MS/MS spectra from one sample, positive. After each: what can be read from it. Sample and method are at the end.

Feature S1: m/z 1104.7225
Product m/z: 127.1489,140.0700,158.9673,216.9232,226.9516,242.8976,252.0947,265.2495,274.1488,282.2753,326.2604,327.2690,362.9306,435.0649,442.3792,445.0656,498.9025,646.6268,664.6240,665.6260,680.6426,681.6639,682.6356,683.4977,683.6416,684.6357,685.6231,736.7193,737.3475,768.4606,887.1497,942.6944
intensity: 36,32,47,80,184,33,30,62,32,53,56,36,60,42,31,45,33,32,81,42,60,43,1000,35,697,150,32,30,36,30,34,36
[M+H]+ of C54H106NO19P; a weak lead is MIPC-D (C24), CCCCCCCCCCCCCCCCCCCCCC(O)C(O)C(=O)NC(COP(=O)(O)OC1C(O)C(O)C(O)C(O)C1OC1OC(CO)C(O)C(O)C1O)C(O)C(O)CCCCCCCCCCCCCC or something close to it. Confidence 0.51. Retention time: 12.3 min.
Annotated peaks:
- 682.6356 C42H84NO5+
- 664.6240 C42H82NO4+

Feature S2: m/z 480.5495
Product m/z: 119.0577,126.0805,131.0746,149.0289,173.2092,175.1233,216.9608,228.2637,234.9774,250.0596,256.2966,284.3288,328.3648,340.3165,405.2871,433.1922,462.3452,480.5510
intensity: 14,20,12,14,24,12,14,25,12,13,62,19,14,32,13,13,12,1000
Ion formula probably C33H70N+. This scan alone may not settle the call. Retention time: 8.2 min.

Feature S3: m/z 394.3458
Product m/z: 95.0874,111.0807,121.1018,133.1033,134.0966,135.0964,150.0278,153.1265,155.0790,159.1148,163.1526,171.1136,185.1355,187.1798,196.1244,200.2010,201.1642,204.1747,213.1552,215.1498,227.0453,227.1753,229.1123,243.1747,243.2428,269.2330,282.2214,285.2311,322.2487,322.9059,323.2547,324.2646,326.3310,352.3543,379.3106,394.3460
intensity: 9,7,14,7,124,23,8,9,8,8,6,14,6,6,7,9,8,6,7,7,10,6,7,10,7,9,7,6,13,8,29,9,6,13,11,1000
[M+H]+ of C28H43N; best candidate, uncertain: DODPA, CC(C)(C)CC(C)(C)c1ccc(Nc2ccc(C(C)(C)CC(C)(C)C)cc2)cc1. Class: Benzene and substituted derivatives. Confidence 0.52. Retention time: 9.0 min.
Candidates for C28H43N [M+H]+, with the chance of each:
- DODPA, CC(C)(C)CC(C)(C)c1ccc(Nc2ccc(C(C)(C)CC(C)(C)C)cc2)cc1: 0.52
- CCC(C)CC(C)(C)c1ccc(Nc2ccc(C(C)(C)CC(C)(C)C)cc2)cc1: 0.04
- not listed: 0.44
Annotated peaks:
- 394.3460 precursor
- 282.2214 C20H28N+
- 204.1747 C14H22N+
- 201.1642 C15H21+
- 134.0966 C9H12N+
- 121.1018 C9H13+

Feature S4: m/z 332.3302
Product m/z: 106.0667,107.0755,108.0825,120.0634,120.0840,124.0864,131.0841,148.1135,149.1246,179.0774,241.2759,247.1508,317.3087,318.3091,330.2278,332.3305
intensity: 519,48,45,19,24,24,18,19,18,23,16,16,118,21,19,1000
Ion formula probably C23H42N+. Retention time: 9.3 min.

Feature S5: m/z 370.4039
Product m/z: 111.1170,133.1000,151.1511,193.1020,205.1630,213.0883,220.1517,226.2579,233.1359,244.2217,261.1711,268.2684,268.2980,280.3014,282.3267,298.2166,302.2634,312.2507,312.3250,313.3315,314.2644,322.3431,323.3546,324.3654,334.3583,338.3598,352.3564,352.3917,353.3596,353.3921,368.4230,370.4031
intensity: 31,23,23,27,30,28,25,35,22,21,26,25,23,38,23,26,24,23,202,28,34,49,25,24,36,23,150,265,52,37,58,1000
Ion formula C24H52NO+; adduct and structure open. Retention time: 8.4 min.

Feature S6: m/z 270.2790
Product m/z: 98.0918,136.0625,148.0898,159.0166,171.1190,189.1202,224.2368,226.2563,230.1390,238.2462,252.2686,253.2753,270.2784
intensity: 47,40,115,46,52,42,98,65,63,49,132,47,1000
Ion formula C17H36NO+; adduct and structure open. Retention time: 8.2 min.

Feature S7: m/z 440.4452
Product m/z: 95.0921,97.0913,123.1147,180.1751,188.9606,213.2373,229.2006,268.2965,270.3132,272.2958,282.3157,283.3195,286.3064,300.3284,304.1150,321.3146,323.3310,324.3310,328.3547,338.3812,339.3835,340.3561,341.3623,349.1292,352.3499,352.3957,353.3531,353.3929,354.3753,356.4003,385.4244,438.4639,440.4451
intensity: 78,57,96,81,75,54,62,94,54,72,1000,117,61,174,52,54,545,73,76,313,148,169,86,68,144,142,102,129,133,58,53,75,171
Ion formula probably C28H58NO2+. Confidence 0.83. Retention time: 10.5 min.
Annotated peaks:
- 440.4451 precursor
- 354.3753 C23H48NO+
- 352.3957 C24H50N+
- 338.3812 C23H48N+
- 323.3310 C22H43O+
- 300.3284 C19H42NO+
- 282.3157 C19H40N+
- 272.2958 C17H38NO+
- 180.1751 C12H22N+

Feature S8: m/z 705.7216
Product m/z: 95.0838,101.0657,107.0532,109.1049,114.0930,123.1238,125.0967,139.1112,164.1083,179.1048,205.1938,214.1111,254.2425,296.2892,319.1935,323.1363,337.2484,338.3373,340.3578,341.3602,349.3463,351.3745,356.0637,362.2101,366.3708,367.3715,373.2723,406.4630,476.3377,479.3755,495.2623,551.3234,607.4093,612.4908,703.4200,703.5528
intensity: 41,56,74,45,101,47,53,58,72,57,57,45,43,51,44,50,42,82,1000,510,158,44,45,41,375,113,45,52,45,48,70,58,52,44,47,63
Ion formula probably C46H93N2O2+. Confidence 0.77. Retention time: 8.9 min.
Candidates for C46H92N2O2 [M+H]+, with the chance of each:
- N-[2-(docosanoylamino)ethyl]docosanamide, CCCCCCCCCCCCCCCCCCCCCC(=O)NCCNC(=O)CCCCCCCCCCCCCCCCCCCCC: 0.14
- N-[1-(docosanoylamino)ethyl]docosanamide, CCCCCCCCCCCCCCCCCCCCCC(=O)NC(C)NC(=O)CCCCCCCCCCCCCCCCCCCCC: 0.04
- not listed: 0.82
Annotated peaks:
- 351.3745 C23H47N2+
- 349.3463 C24H45O+
- 340.3578 C22H46NO+
- 164.1083 C10H14NO+
- 139.1112 C9H15O+
- 125.0967 C8H13O+

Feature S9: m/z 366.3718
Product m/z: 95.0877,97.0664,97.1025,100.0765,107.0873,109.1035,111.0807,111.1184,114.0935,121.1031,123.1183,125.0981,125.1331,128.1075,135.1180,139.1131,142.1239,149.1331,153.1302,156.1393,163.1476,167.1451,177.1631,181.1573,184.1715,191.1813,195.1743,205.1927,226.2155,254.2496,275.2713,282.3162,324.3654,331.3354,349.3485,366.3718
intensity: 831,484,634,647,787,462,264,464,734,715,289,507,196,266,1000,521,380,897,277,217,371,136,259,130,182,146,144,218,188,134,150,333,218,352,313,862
C24H48NO+; most likely C24H47NO as [M+H]+. No structure assigned. Retention time: 8.9 min.

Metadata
Instrument: maXis
Study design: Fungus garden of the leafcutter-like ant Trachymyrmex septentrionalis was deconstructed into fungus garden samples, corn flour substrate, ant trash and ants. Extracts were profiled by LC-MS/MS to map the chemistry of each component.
Run type: blank
Method: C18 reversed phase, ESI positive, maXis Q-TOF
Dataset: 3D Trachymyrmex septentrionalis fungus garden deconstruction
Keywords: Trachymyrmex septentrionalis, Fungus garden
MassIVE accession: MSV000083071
